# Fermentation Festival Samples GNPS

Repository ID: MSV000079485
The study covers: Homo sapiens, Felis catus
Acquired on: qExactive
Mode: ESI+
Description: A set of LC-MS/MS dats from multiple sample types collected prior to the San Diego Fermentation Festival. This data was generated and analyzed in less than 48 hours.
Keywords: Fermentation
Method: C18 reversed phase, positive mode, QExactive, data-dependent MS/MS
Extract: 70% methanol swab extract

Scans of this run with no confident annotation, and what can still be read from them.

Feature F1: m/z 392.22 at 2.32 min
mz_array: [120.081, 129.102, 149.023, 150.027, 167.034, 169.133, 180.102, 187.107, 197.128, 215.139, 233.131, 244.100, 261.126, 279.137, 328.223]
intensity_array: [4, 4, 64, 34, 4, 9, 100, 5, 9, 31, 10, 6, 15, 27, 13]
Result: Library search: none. No confident formula. Low-mass fragments fit 169.133 C9H17N2O+.

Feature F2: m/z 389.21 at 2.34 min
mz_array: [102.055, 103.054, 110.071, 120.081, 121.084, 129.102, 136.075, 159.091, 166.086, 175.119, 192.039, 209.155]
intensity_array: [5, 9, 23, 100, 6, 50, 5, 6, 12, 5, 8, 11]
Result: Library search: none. No confident formula. Low-mass fragments fit 159.091 C10H11N2+, 129.102 C6H13N2O+, 120.081 C8H10N+, 103.054 C8H7+. Commonly read as 120.081 (phenylalanine immonium), though other structures fit.

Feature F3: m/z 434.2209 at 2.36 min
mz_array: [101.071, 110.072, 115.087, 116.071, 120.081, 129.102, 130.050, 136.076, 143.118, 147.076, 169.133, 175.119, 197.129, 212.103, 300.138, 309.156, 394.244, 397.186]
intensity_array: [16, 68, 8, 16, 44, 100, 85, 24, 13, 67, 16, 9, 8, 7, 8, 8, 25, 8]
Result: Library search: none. No confident formula. Low-mass fragments fit 169.133 C9H17N2O+, 147.076 C5H11N2O3+, 143.118 C7H15N2O+, 136.076 C8H10NO+, 130.050 C5H8NO3+, 129.102 C6H13N2O+, 120.081 C8H10N+, 116.071 C5H10NO2+, 115.087 C5H11N2O+, 101.071 C4H9N2O+. Commonly read as 136.076 (tyrosine immonium), 120.081 (phenylalanine immonium), though other structures fit.
